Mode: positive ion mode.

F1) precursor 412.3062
81.0701:46[C6H9+] 91.0543:38[C7H7+] 93.0700:43[C7H9+] 95.0493:46[C6H7O+] 105.0700:59[C8H9+] 107.0857:45[C8H11+] 109.0650:100[C7H9O+] 119.0858:58[C9H11+] 121.1014:38[C9H13+] 123.0806:40[C8H11O+] 131.0857:48[C10H11+] 133.1012:43[C10H13+] 135.0805:47[C9H11O+] 143.0857:45[C11H11+] 145.1013:45[C11H13+] 147.0805:40[C10H11O+] 149.0962:39[C10H13O+] 157.1013:42[C12H13+] 159.1174:36[C12H15+] 161.0961:70[C11H13O+] 169.1014:34[C13H13+] 171.1169:42[C13H15+] 187.1117:40[C13H15O+] 229.1231:36 257.1544:36 285.1488:38 299.1646:41 303.1593:34 317.1749:45 327.1592:35 345.1699:66 349.2014:38 363.1430:45 363.1807:72 377.1977:66 395.2132:44
-> Ion C23H42NO5+, likely [M+NH4]+ of C23H38O5; structure open. Confidence 0.77. tR 508 s.

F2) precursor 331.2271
79.0545:40[C6H7+] 81.0701:55[C6H9+] 91.0544:51[C7H7+] 93.0700:52[C7H9+] 95.0856:39[C7H11+] 97.0649:32[C6H9O+] 105.0701:62[C8H9+] 107.0856:36[C8H11+] 117.0700:40[C9H9+] 119.0857:56[C9H11+] 121.1013:31[C9H13+] 123.0806:34[C8H11O+] 129.0699:41[C10H9+] 131.0857:51[C10H11+] 133.1013:38[C10H13+ (C11H18O3 lost)] 143.0858:47[C11H11+ (C10H20O3 lost)] 145.1013:65[C11H13+ (C10H18O3 lost)] 147.1169:52[C11H15+ (C10H16O3 lost)] 149.0963:44[C10H13O+ (C11H18O2 lost)] 157.1014:46[C12H13+ (C9H18O3 lost)] 159.1172:37[C12H15+ (C9H16O3 lost)] 161.0965:34[C11H13O+ (C10H18O2 lost)] 169.1013:52[C13H13+ (C8H18O3 lost)] 171.1170:44[C13H15+ (C8H16O3 lost)] 183.1169:49[C14H15+ (C7H16O3 lost)] 185.1324:31[C14H17+ (C7H14O3 lost)] 187.1120:38[C13H15O+ (C8H16O2 lost)] 197.1328:35[C15H17+ (C6H14O3 lost)] 229.1360:100 271.1427:36 271.1701:30[C18H23O2+ (C3H8O lost)] 281.1902:37[C20H25O+ (CH6O2 lost)] 299.1994:35 303.1704:69 313.2164:32[C21H29O2+ (H2O lost)] 331.2274:63[C21H31O3+ (precursor)]
-> Ion formula C21H31O3+; adduct and structure open. Confidence 1.00. tR 513 s.

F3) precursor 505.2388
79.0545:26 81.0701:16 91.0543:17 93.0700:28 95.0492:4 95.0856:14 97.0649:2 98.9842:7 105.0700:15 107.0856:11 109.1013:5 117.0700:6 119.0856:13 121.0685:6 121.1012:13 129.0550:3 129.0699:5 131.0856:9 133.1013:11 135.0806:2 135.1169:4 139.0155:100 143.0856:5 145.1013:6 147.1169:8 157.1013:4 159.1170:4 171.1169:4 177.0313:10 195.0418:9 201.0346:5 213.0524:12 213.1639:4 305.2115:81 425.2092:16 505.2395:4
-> Fragments with one fitting formula: 147.1169 C11H15+, 145.1013 C11H13+, 133.1013 C10H13+, 131.0856 C10H11+, 121.1012 C9H13+, 119.0856 C9H11+, 117.0700 C9H9+, 107.0856 C8H11+, 105.0700 C8H9+, 95.0856 C7H11+, 93.0700 C7H9+, 91.0543 C7H7+, 81.0701 C6H9+, 79.0545 C6H7+. Often a marker: 91.0543 (benzyl or tropylium); isomers are possible. No confident formula. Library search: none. tR 514 s.

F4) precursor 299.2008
81.0701:24[C6H9+] 87.0442:16[C4H7O2+] 91.0543:17[C7H7+] 93.0700:20[C7H9+] 95.0857:18[C7H11+] 97.0649:13[C6H9O+] 105.0700:18[C8H9+ (C12H18O2 lost)] 107.0856:14[C8H11+ (C12H16O2 lost)] 109.0649:18[C7H9O+ (C13H18O lost)] 115.0391:80 117.0700:19[C9H9+ (C11H18O2 lost)] 119.0857:17[C9H11+ (C11H16O2 lost)] 129.0700:26[C10H9+ (C10H18O2 lost)] 131.0857:24[C10H11+ (C10H16O2 lost)] 133.1013:19[C10H13+ (C10H14O2 lost)] 143.0857:23[C11H11+ (C9H16O2 lost)] 145.1013:17[C11H13+ (C9H14O2 lost)] 147.0805:14[C10H11O+ (C10H16O lost)] 157.1013:25[C12H13+ (C8H14O2 lost)] 169.0865:100 169.1012:20[C13H13+ (C7H14O2 lost)] 171.1170:23[C13H15+ (C7H12O2 lost)] 175.1120:13[C12H15O+ (C8H12O lost)] 183.1170:19[C14H15+ (C6H12O2 lost)] 185.0964:17[C13H13O+ (C7H14O lost)] 185.1323:15[C14H17+ (C6H10O2 lost)] 187.1118:22[C13H15O+ (C7H12O lost)] 197.1326:15[C15H17+ (C5H10O2 lost)] 207.1016:86 211.1123:14[C15H15O+ (C5H12O lost)] 229.1226:21[C15H17O2+ (C5H10 lost)] 235.0965:31 263.1821:13 267.1220:17 281.1902:25[C20H25O+ (H2O lost)] 299.2008:92[C20H27O2+ (precursor)]
-> Ion formula C20H27O2+; adduct and structure open. Confidence 0.98. tR 520 s.

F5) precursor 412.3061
81.0701:43[C6H9+] 89.0599:100 93.0701:36[C7H9+] 95.0493:31[C6H7O+] 95.0858:37[C7H11+] 97.0649:30[C6H9O+] 105.0702:35[C8H9+] 107.0856:30[C8H11+] 109.0650:47[C7H9O+] 119.0858:39[C9H11+] 131.0858:38[C10H11+] 133.1014:38[C10H13+] 135.0806:41[C9H11O+] 143.0857:31[C11H11+] 145.1017:31[C11H13+] 145.1224:53[C8H17O2+] 149.0964:29[C10H13O+] 157.1015:36[C12H13+] 159.1171:30[C12H15+] 161.0958:32[C11H13O+] 171.1173:35[C13H15+] 173.0960:32[C12H13O+] 187.1121:50[C13H15O+] 191.1071:30[C12H15O2+] 285.1485:39 299.1645:35 303.1593:43 317.1752:57 327.1591:33 335.1858:36 345.1700:67 349.2016:36 359.1854:30 363.1805:70 377.1959:63 395.2117:42
-> Ion C23H42NO5+, likely [M+NH4]+ of C23H38O5; structure open. Confidence 0.75. tR 524 s.

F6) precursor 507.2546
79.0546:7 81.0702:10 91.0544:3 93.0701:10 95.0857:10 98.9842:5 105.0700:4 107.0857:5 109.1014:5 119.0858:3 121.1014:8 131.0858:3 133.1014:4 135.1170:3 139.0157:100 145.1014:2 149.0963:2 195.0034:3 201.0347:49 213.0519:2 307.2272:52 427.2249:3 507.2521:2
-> Fragments with one fitting formula: 121.1014 C9H13+, 107.0857 C8H11+, 95.0857 C7H11+, 93.0701 C7H9+, 81.0702 C6H9+, 79.0546 C6H7+. No confident formula. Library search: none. tR 525 s.

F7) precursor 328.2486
81.0701:11[C6H9+] 83.0858:9[C6H11+] 93.0702:7[C7H9+] 95.0857:12[C7H11+] 97.0650:9[C6H9O+] 107.0857:13[C8H11+] 119.0857:7[C9H11+] 123.0807:8[C8H11O+] 125.0963:7[C8H13O+] 129.0912:12[C7H13O2+ (C11H21NO2 lost)] 133.1013:8[C10H13+ (C8H21NO4 lost)] 140.1072:28[C8H14NO+ (C10H20O3 lost)] 141.0912:7[C8H13O2+ (C10H21NO2 lost)] 155.1069:17[C9H15O2+ (C9H19NO2 lost)] 158.1179:100[C8H16NO2+ (C10H18O2 lost)] 173.0960:8[C12H13O+ (C6H21NO3 lost)] 175.1122:7[C12H15O+ (C6H19NO3 lost)] 176.1284:45[C8H18NO3+ (C10H16O lost)] 177.0911:7[C11H13O2+ (C7H21NO2 lost)] 191.1065:10 201.1280:7 219.1025:8 219.1383:7 233.1538:9[C15H21O2+ (C3H13NO2 lost)] 237.1119:7 251.1286:11 261.1490:15 265.1802:10[C16H25O3+ (C2H9NO lost)] 275.2016:6[C18H27O2+ (2 H2O + NH3 lost)] 279.1230:12 279.1596:11 293.1751:15 310.2381:13[C18H32NO3+ (H2O lost)] 311.1488:7 311.1858:10 328.2489:38[C18H34NO4+ (precursor)]
-> [M+H]+ of C18H33NO4; probably CC(C)CC1NC(=O)CCCCCCCC(C)OC(=O)CC1O or a near isomer. Confidence 0.76. tR 532 s.

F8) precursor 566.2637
79.0544:17[C6H7+] 81.0701:25[C6H9+] 85.0649:8[C5H9O+] 91.0543:44[C7H7+] 93.0700:23[C7H9+] 95.0856:17[C7H11+] 99.0805:11[C6H11O+] 105.0700:36[C8H9+] 107.0856:19[C8H11+] 109.0285:7[C6H5O2+] 109.1012:7[C8H13+] 117.0699:14[C9H9+] 119.0856:39[C9H11+] 121.1012:48[C9H13+] 129.0698:9[C10H9+] 131.0856:44[C10H11+] 133.1012:95[C10H13+] 135.0805:8[C9H11O+] 135.1168:32[C10H15+] 143.0856:12[C11H11+] 145.1012:35[C11H13+] 147.1169:74[C11H15+] 149.0962:15[C10H13O+] 157.1013:21[C12H13+] 159.1169:10[C12H15+] 171.1169:40[C13H15+] 185.1325:13[C14H17+] 187.1481:8[C14H19+] 189.1275:7[C13H17O+] 189.1638:10[C14H21+] 191.0009:7[C6H7O5S+] 203.1432:8[C14H19O+] 203.1795:17[C15H23+] 213.1639:100[C16H21+] 231.1745:81[C16H23O+] 323.2220:20[C19H31O4+]
-> Tentatively the lipid SQMG 16:4 (C25H40O11S, [M+NH4]+). Confidence 0.56. tR 535 s.

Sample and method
Source given for the study: Ocean Environmental Samples
Acquired on: Q Exactive
Sample metadata: method: Q Exactive
Dataset: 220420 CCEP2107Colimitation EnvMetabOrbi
Tags: Ocean
